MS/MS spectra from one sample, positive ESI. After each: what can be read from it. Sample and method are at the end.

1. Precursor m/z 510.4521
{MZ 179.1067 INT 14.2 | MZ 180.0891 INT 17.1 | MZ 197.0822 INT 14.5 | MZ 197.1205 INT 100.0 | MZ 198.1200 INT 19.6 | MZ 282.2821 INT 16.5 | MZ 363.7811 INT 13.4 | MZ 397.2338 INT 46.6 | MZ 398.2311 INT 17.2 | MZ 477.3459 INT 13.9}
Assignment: Tentative composition C31H60NO4+. This scan alone may not settle the call. Retention 10.0 min.

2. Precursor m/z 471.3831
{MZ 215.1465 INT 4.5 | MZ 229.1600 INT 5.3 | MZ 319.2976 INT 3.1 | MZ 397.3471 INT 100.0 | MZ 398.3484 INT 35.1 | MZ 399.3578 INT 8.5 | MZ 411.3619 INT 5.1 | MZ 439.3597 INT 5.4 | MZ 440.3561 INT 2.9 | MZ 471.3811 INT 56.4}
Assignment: Tentative composition C31H51O3+. This scan alone may not settle the call. Retention 10.2 min.
Fragment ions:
- 397.3471 C28H45O+ loss of C3H6O2
- 411.3619 C29H47O+ loss of C2H4O2
- 471.3811 precursor

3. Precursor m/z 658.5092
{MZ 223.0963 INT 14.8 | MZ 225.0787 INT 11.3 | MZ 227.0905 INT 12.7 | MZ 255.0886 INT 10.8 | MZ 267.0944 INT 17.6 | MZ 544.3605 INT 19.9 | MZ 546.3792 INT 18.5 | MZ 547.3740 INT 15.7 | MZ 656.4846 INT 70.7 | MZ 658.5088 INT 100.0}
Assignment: Tentative composition C39H70NaO6+. The selected precursor is its M+1 isotope peak. Retention 10.6 min.

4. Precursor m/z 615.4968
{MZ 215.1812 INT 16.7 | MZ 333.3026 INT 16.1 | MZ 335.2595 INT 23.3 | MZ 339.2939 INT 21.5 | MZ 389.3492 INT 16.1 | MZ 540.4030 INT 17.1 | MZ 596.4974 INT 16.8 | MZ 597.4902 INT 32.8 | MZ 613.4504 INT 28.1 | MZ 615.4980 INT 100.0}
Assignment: Composition C39H67O5+; not identified further. This scan alone may not settle the call. Some main peaks are unassigned, so the spectrum may be mixed. Retention 10.0 min.

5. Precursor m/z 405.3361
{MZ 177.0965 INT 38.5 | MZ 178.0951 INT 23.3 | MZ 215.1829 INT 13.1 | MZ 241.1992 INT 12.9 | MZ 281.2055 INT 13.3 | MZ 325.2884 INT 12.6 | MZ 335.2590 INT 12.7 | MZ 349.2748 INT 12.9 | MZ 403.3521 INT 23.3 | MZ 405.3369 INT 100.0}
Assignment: Tentative composition C26H45O3+. Retention 9.6 min.

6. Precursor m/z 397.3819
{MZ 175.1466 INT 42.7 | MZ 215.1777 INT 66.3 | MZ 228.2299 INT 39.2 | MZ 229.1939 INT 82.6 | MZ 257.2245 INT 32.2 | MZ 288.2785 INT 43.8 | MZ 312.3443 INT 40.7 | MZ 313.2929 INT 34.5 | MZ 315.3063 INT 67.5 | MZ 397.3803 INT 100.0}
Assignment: Tentative composition C29H49+. This scan alone may not settle the call. Retention 11.1 min.

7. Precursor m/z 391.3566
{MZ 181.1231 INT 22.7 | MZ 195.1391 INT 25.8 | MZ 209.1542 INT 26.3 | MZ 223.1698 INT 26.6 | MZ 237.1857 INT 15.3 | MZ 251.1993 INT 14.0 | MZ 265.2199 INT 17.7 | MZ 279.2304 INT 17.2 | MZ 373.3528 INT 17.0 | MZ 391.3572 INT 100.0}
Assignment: Tentative composition C26H47O2+. Retention 10.0 min.

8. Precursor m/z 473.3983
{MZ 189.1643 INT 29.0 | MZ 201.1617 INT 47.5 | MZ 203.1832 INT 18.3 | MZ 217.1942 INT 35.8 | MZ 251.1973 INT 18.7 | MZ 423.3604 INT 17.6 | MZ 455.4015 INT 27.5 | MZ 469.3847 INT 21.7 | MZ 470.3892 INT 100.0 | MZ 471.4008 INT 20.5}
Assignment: Tentative composition C31H53O3+. Some main peaks are unassigned, so the spectrum may be mixed. Retention 9.5 min.

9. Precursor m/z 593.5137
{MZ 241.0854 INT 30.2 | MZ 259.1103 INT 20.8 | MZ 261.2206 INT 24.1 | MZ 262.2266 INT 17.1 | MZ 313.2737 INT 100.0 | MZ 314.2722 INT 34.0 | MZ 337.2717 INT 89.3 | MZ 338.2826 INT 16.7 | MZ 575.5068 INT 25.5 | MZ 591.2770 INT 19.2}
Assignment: Composition C37H69O5+; not identified further. Retention 10.1 min.

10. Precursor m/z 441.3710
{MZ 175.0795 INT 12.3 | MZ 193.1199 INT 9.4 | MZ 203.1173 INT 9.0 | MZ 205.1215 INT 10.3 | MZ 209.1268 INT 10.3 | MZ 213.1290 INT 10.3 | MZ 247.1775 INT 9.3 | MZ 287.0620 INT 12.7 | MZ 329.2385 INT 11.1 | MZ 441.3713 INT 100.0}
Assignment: Tentative composition C30H49O2+. This scan alone may not settle the call. Retention 10.6 min.

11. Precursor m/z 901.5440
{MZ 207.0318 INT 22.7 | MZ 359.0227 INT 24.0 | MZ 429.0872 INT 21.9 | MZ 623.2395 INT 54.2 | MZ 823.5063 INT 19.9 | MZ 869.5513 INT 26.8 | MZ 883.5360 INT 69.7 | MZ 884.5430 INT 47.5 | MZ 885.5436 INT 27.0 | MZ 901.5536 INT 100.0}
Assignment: Neutral losses: H2O to 883.5360. Retention 11.7 min.

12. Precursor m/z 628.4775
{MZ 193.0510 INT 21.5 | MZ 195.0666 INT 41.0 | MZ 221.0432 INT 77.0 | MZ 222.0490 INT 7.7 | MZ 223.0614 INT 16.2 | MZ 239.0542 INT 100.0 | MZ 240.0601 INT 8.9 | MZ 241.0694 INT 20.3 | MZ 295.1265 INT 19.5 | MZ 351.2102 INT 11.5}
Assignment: Tentative composition C35H66NO8+. This ion alone may not settle the call. Retention 10.2 min.
Fragment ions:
- 221.0432 C11H9O5+
- 239.0542 C11H11O6+
- 241.0694 C11H13O6+

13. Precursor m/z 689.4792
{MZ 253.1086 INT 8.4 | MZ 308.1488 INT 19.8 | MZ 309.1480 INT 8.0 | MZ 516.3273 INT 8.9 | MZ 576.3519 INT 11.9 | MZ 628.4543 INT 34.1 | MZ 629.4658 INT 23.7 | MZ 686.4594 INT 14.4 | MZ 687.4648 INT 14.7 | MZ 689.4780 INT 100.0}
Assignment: Tentative composition C38H67NNaO8+. The selected precursor is its M+1 isotope peak. Retention 9.8 min.

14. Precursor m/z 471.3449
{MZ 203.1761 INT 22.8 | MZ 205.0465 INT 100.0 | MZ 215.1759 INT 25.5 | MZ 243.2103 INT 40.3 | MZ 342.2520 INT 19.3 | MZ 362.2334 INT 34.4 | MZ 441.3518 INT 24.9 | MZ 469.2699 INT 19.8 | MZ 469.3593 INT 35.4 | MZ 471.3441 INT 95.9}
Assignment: Tentative composition C28H48NaO4+. Retention 9.8 min.

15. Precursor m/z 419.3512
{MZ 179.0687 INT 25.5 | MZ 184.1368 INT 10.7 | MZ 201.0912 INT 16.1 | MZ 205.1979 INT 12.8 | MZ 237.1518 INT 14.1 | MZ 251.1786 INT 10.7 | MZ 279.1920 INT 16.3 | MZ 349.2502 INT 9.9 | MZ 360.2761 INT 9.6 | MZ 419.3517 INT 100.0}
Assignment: Tentative composition C27H47O3+. This scan alone may not settle the call. Retention 9.9 min.

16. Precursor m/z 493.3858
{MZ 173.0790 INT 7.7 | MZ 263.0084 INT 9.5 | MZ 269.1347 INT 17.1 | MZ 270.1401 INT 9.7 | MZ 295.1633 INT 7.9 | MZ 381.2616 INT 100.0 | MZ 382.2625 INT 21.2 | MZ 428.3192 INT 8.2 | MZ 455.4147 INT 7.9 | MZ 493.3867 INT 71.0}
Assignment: Tentative composition C28H54NaO5+. Retention 10.5 min.
Fragment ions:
- 173.0790 C6H14NaO4+
- 269.1347 C12H22NaO5+
- 381.2616 C20H38NaO5+
- 493.3867 precursor

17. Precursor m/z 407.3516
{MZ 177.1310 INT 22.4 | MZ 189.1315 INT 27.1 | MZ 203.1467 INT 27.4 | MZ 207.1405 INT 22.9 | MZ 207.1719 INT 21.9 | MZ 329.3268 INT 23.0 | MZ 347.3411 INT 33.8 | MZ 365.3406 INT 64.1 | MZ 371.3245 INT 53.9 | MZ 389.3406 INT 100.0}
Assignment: Composition C26H47O3+; not identified further. Some main peaks are unassigned, so the spectrum may be mixed. Retention 9.9 min.

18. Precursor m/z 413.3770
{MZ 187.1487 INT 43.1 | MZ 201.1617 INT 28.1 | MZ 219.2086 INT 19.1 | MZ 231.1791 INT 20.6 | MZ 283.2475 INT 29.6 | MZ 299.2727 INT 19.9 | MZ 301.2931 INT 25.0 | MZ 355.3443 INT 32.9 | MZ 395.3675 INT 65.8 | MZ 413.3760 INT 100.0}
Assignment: Composition C29H49O+; not identified further. Retention 10.8 min.

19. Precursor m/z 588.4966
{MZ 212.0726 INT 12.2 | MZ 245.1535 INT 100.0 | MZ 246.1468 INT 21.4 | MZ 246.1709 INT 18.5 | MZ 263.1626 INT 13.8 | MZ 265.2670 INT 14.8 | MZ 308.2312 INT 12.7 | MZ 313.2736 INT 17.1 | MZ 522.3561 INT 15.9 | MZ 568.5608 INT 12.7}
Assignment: Tentative composition C37H66NO4+. Retention 11.2 min.

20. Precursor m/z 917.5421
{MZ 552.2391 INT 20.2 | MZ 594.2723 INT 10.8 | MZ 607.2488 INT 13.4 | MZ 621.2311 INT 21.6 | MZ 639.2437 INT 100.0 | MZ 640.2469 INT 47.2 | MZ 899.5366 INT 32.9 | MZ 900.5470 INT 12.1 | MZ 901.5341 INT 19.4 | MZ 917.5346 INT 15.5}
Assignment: Tentative composition C55H73N4O8+. Retention 12.0 min.
Fragment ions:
- 552.2391 C34H34NO6+
- 594.2723 C36H38N2O6+•
- 621.2311 C35H33N4O7+
- 639.2437 C35H35N4O8+
- 917.5346 precursor

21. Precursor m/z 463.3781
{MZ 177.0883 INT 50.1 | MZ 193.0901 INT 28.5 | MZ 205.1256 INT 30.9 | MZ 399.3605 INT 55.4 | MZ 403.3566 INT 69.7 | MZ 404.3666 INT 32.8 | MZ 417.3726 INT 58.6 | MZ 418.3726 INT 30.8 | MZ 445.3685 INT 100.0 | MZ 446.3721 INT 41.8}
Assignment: Composition C29H51O4+; not identified further. Retention 10.0 min.

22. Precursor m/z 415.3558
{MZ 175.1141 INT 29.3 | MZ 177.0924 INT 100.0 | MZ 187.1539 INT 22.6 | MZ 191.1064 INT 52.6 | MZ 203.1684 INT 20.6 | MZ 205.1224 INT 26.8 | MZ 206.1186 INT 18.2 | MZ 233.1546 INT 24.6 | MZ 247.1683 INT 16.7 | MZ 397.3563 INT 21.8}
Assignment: Tentative composition C28H47O2+. Retention 9.8 min.

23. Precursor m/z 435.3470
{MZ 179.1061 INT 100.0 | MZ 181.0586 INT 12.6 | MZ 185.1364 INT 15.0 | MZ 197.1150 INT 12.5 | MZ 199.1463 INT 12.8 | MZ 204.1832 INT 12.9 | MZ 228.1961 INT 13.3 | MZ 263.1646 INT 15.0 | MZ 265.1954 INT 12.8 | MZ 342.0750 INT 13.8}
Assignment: Tentative composition C27H47O4+. Some main peaks are unassigned, so the spectrum may be mixed. Retention 9.7 min.

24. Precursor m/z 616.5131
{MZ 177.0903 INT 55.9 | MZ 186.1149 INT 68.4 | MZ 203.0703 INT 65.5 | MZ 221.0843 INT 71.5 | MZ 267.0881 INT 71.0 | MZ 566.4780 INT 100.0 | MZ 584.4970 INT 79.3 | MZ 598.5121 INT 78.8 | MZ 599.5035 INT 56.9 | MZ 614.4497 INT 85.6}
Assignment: Tentative composition C35H70NO7+. This scan alone may not settle the call. Retention 9.9 min.

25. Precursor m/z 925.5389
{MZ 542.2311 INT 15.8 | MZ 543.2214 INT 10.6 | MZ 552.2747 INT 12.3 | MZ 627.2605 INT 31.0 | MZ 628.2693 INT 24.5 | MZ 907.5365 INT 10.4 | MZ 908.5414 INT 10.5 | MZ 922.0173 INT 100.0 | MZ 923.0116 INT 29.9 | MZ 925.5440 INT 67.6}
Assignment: Tentative composition C55H74N4NaO7+. This scan alone may not settle the call. Retention 11.8 min.

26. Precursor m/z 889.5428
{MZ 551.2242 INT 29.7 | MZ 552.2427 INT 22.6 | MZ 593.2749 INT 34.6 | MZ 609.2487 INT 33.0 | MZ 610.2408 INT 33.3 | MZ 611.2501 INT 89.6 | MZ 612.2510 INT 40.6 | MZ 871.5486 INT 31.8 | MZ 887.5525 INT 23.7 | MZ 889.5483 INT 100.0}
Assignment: Tentative composition C54H73N4O7+. This scan alone may not settle the call. Retention 11.5 min.

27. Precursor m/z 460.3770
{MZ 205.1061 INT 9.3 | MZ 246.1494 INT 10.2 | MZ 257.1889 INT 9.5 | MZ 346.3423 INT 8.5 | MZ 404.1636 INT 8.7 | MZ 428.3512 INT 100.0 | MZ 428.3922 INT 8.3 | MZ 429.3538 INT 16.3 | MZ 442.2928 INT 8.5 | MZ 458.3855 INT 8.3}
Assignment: Tentative composition C29H50NO3+. Retention 10.8 min.
Fragment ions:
- 246.1494 C15H20NO2+
- 257.1889 C18H25O+
- 428.3512 C28H46NO2+ loss of CH4O

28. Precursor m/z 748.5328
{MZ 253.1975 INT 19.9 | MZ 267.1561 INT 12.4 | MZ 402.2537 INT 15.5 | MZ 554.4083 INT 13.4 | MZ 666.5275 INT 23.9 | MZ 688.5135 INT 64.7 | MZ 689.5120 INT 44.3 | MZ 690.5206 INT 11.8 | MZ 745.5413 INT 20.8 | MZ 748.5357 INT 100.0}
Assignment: Tentative composition C41H75NNaO9+. This ion alone may not settle the call. Retention 10.6 min.

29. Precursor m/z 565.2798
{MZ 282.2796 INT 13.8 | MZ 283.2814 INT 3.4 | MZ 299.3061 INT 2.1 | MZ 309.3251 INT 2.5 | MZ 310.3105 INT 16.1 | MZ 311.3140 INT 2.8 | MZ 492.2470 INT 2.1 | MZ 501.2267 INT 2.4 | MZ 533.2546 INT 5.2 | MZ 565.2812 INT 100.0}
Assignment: C34H37N4O4+; most likely C34H36N4O4 as [M+H]+. No structure assigned. Retention 9.6 min.

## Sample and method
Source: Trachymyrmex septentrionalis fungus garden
Acquired on: maXis
Extract: dichloromethane/methanol
Material: fungus garden
Method: C18 reversed phase, ESI, maXis Q-TOF
Data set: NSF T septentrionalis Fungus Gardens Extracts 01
